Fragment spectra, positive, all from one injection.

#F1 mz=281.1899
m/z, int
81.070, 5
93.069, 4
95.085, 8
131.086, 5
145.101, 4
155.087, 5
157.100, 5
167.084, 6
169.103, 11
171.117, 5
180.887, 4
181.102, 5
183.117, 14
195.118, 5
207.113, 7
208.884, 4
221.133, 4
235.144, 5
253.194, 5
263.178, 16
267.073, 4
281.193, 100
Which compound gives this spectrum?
Low-mass fragments fit 171.117 C13H15+, 145.101 C11H13+, 131.086 C10H11+, 95.085 C7H11+, 81.070 C6H9+. Observed at 10.2 min. Energy setting: 32.

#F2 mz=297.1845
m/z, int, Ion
73.046, 4, 
129.070, 4, C10H9+ loss of C10H16O2
131.086, 4, C10H11+ loss of C10H14O2
155.086, 6, C12H11+ loss of C8H14O2
169.101, 7, C13H13+ loss of C7H12O2
181.101, 5, C14H13+ loss of C6H12O2
183.117, 5, C14H15+ loss of C6H10O2
185.097, 6, C13H13O+ loss of C7H12O
195.116, 5, C15H15+ loss of C5H10O2
197.134, 4, 
199.111, 11, 
213.128, 7, C15H17O+ loss of C5H8O
239.142, 4, 
251.180, 4, C19H23+ loss of CH2O2
261.163, 6, C20H21+ loss of 2 H2O
265.020, 5, 
267.000, 5, 
279.175, 19, C20H23O+ loss of H2O
281.052, 13, 
283.030, 22, 
285.048, 4, 
297.185, 100, C20H25O2+ precursor
What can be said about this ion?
Best ion formula, uncertain: C20H25O2+. The spectrum may be mixed. Observed at 10.2 min. Energy setting: 32.

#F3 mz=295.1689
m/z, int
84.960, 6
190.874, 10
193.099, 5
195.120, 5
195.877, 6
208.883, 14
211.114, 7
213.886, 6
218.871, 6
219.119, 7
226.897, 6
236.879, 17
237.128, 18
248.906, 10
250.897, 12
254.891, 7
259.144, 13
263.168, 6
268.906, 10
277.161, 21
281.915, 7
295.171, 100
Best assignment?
Not annotated. The spectrum may be mixed. Observed at 10.2 min. Energy setting: 32.

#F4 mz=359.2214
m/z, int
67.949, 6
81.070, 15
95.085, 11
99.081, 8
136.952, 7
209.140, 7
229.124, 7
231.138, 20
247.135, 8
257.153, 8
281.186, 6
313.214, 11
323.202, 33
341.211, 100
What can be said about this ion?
Neutral losses: H2O to 341.211. Low-mass fragments fit 99.081 C6H11O+, 95.085 C7H11+, 81.070 C6H9+. Observed at 10.2 min. Energy setting: 32.

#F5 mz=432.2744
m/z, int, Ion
62.060, 1, C2H8NO+
108.061, 1, 
120.081, 4, C8H10N+
148.113, 1, C10H14N+
174.129, 1, 
181.112, 1, 
204.139, 3, C13H18NO+
207.126, 3, C12H17NO2+•
217.147, 1, C14H19NO+•
218.120, 1, 
220.133, 10, C13H18NO2+
232.133, 3, C14H18NO2+
233.142, 3, 
246.151, 1, 
247.157, 1, C15H21NO2+•
260.205, 6, 
305.199, 5, C18H27NO3+•
306.206, 1, C18H28NO3+ loss of C7H10O2
386.271, 4, 
414.151, 1, 
414.264, 1, C25H36NO4+ loss of H2O
432.275, 100, C25H38NO5+ precursor
What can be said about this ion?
Best ion formula, uncertain: C25H38NO5+. Observed at 10.2 min. Energy setting: 32.

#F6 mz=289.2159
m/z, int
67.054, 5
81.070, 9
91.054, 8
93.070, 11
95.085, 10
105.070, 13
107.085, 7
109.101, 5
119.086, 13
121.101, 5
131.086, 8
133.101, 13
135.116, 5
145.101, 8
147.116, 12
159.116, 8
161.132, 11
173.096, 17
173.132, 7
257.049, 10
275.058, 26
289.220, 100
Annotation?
Low-mass fragments fit 173.132 C13H17+, 161.132 C12H17+, 159.116 C12H15+, 145.101 C11H13+, 133.101 C10H13+, 131.086 C10H11+, 121.101 C9H13+, 119.086 C9H11+, 109.101 C8H13+, 107.085 C8H11+, 105.070 C8H9+, 95.085 C7H11+, 93.070 C7H9+, 91.054 C7H7+, 81.070 C6H9+, 67.054 C5H7+. Often a marker: 91.054 (benzyl or tropylium); isomers are possible. Observed at 10.3 min. Energy setting: 32.

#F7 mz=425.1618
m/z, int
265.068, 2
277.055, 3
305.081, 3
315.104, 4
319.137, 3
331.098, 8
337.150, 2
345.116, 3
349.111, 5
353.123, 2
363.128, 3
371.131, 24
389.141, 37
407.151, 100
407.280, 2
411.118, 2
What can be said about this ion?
Neutral losses: H2O to 407.151, 2 H2O to 389.141, 3 H2O to 371.131. Observed at 10.2 min. Energy setting: 32.

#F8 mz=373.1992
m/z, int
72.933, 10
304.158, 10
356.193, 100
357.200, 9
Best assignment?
The ion is C20H30NaO5+. This scan alone may not settle the call. Observed at 10.3 min. Energy setting: 32.

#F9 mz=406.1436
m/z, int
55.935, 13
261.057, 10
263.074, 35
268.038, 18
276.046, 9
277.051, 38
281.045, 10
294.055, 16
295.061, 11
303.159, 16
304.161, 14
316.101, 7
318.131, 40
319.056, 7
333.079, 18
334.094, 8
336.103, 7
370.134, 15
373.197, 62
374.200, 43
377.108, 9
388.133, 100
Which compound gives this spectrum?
Likely metal adduct ion. Observed at 10.2 min. Energy setting: 32.

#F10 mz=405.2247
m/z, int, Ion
72.937, 3, 
185.013, 2, 
221.049, 3, 
227.056, 2, 
251.050, 2, 
303.156, 26, C16H24NaO4+ loss of C5H10O2
317.098, 13, 
333.091, 2, 
335.107, 20, 
341.210, 4, 
347.106, 2, 
353.105, 5, 
369.133, 6, 
373.198, 100, C20H30NaO5+ loss of CH4O
387.134, 23, 
388.132, 6, 
391.178, 7, 
405.228, 32, C21H34NaO6+ precursor
Identity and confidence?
Best ion formula, uncertain: C21H34NaO6+. Observed at 10.2 min. Energy setting: 32.

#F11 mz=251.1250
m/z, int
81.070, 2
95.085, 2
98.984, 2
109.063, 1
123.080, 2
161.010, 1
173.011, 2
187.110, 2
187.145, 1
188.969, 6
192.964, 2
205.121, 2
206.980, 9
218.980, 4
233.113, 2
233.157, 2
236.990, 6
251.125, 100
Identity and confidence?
Low-mass fragments fit 123.080 C8H11O+, 81.070 C6H9+. The spectrum may be mixed. Observed at 10.2 min. Energy setting: 32.

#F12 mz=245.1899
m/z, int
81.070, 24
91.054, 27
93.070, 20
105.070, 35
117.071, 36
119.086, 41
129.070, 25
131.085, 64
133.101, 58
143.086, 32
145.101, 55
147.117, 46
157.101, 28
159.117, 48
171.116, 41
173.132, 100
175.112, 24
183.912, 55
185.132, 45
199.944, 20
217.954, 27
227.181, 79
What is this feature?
Low-mass fragments fit 173.132 C13H17+, 171.116 C13H15+, 159.117 C12H15+, 157.101 C12H13+, 147.117 C11H15+, 145.101 C11H13+, 143.086 C11H11+, 133.101 C10H13+, 131.085 C10H11+, 129.070 C10H9+, 119.086 C9H11+, 117.071 C9H9+, 105.070 C8H9+, 93.070 C7H9+, 91.054 C7H7+, 81.070 C6H9+. Often a marker: 91.054 (benzyl or tropylium); isomers are possible. Observed at 10.2 min. Energy setting: 32.

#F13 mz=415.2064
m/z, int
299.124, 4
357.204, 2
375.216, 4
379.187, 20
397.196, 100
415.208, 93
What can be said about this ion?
Neutral losses: H2O to 397.196, 2 H2O to 379.187. Observed at 10.2 min. Energy setting: 32.

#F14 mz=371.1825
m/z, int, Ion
286.116, 1, 
296.186, 1, 
302.815, 1, 
353.172, 5, C20H26NaO4+ loss of H2O
371.183, 100, C20H28NaO5+ precursor
What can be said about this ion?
Best ion formula, uncertain: C20H28NaO5+. Observed at 10.3 min. Energy setting: 32.

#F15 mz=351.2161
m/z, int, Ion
79.054, 21, C6H7+
81.070, 27, C6H9+
93.071, 21, C7H9+
95.086, 26, C7H11+
105.070, 20, C8H9+
119.086, 23, C9H11+
131.086, 27, C10H11+
145.101, 29, C11H13+
157.102, 21, C12H13+ loss of C8H18O5
159.082, 18, C11H11O+ loss of C9H20O4
169.101, 19, C13H13+ loss of C7H18O5
171.117, 24, C13H15+ loss of C7H16O5
199.110, 25, 
217.122, 28, C14H17O2+ loss of C6H14O3
257.152, 32, 
263.202, 26, C17H27O2+ loss of C3H4O3
273.184, 22, C18H25O2+ loss of C2H6O3
279.175, 18, C20H23O+ loss of H8O4
287.200, 26, C19H27O2+ loss of CH2O2 + H2O
297.184, 67, C20H25O2+ loss of 3 H2O
315.195, 100, C20H27O3+ loss of 2 H2O
333.209, 75, 
What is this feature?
Likely formula C20H30O5 ([M+H]+, ion C20H31O5+). Observed at 10.2 min. Energy setting: 32.

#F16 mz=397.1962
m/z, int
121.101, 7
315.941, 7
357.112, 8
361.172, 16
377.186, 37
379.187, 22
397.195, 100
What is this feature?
Neutral losses: H2O to 379.187. Low-mass fragments fit 121.101 C9H13+. Observed at 10.2 min. Energy setting: 32.

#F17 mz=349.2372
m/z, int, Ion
81.070, 21, C6H9+
85.065, 24, C5H9O+
93.070, 14, C7H9+
119.086, 18, C9H11+
131.085, 16, C10H11+
133.101, 14, C10H13+
143.086, 17, C11H11+
145.102, 14, C11H13+
157.101, 17, C12H13+ loss of C9H20O4
159.116, 18, C12H15+ loss of C9H18O4
169.101, 14, C13H13+ loss of C8H20O4
171.118, 13, C13H15+ loss of C8H18O4
185.096, 31, C13H13O+ loss of C8H20O3
201.127, 16, C14H17O+ loss of C7H16O3
237.128, 19, 
261.186, 17, 
277.158, 17, 
295.168, 34, 
299.200, 40, C20H27O2+ loss of CH6O2
313.179, 100, 
317.212, 41, C20H29O3+ loss of CH4O
331.189, 79, 
What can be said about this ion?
The ion is C21H33O4+. The spectrum may be mixed. Observed at 10.2 min. Energy setting: 32.

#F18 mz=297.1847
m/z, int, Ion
73.047, 4, 
95.086, 4, C7H11+
143.086, 5, C11H11+ loss of C9H14O2
155.086, 6, C12H11+ loss of C8H14O2
169.100, 9, 
181.102, 5, C14H13+ loss of C6H12O2
185.096, 6, C13H13O+ loss of C7H12O
195.118, 5, C15H15+ loss of C5H10O2
199.112, 10, C14H15O+ loss of C6H10O
213.129, 6, 
221.133, 4, C17H17+ loss of C3H8O2
237.168, 4, 
239.143, 6, C17H19O+ loss of C3H6O
251.182, 4, 
253.866, 4, 
261.163, 6, C20H21+ loss of 2 H2O
265.021, 6, 
266.992, 7, 
279.174, 15, C20H23O+ loss of H2O
281.051, 15, 
283.028, 21, 
297.185, 100, C20H25O2+ precursor
What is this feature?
Best ion formula, uncertain: C20H25O2+. The spectrum may be mixed. Observed at 10.2 min. Energy setting: 32.

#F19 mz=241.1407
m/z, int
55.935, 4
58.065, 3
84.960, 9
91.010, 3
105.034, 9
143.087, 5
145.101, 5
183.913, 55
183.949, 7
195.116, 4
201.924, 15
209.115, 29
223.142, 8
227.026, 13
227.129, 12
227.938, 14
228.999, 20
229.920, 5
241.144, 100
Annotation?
Neutral losses: CH4O to 209.115. Low-mass fragments fit 58.065 C3H8N+. Observed at 10.2 min. Energy setting: 32.

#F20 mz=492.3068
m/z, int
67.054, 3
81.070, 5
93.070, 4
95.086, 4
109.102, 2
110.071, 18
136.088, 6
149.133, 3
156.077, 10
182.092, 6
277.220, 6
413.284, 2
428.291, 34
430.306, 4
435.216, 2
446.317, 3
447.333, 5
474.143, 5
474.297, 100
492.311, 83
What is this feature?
Formula candidates: C26H42N3O6+ (73% of fragment height). If right, neutral C26H41N3O6, [M+H]+. If C26H42N3O6+: main product ions: 474.297 C26H40N3O5+, 430.306 C25H40N3O3+, 428.291 C25H38N3O3+, 182.092 C8H12N3O2+, 156.077 C6H10N3O2+, 136.088 C7H10N3+, 110.071 C5H8N3+, 81.070 C6H9+. Neutral losses: H2O to 474.297, CH2O2 + H2O to 428.291. Observed at 10.2 min. Energy setting: 32.

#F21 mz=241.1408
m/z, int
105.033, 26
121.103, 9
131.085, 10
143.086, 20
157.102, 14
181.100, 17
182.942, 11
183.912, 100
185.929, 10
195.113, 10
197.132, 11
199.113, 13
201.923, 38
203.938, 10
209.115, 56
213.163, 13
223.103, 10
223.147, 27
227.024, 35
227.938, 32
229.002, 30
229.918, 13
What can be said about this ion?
Neutral losses: CH4O to 209.115. Observed at 10.2 min. Energy setting: 32.

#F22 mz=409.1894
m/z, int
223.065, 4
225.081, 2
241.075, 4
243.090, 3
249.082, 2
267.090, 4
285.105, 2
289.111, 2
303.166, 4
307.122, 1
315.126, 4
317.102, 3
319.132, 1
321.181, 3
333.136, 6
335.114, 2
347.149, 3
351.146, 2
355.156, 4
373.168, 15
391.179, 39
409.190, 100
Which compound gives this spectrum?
Likely metal adduct ion. Observed at 10.2 min. Energy setting: 32.

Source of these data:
Acquired on: Thermo Q Exactive HF-X Orbitrap
Preparation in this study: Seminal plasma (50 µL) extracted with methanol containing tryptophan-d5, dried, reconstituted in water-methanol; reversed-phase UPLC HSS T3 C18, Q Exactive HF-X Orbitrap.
Run type: pooled QC
Sample: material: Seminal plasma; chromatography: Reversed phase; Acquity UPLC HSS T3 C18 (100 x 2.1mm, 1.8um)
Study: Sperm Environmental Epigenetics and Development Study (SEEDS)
